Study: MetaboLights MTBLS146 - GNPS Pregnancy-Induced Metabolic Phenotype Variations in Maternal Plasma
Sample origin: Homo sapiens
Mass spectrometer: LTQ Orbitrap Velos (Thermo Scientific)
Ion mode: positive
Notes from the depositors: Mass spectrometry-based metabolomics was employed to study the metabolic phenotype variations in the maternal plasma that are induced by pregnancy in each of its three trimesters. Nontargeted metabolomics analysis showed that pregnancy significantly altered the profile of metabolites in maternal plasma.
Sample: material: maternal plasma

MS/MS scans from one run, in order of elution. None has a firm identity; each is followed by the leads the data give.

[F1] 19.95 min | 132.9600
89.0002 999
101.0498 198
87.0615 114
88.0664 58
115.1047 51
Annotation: Reads as inorganic or metal-containing ion. This scan alone may not settle the call.

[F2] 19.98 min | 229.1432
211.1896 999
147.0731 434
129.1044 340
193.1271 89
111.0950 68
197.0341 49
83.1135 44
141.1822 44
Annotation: Tentative composition C12H21O4+. This scan alone may not settle the call. Some main peaks are unassigned, so the spectrum may be mixed.

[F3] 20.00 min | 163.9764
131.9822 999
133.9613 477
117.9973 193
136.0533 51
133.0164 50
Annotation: Reads as inorganic or metal-containing ion. This scan alone may not settle the call.

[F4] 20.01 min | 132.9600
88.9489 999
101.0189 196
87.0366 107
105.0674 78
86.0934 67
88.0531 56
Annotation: Reads as inorganic or metal-containing ion. This scan alone may not settle the call.

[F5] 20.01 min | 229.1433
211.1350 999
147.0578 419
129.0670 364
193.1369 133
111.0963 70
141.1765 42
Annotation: Tentative composition C12H21O4+. This scan alone may not settle the call.
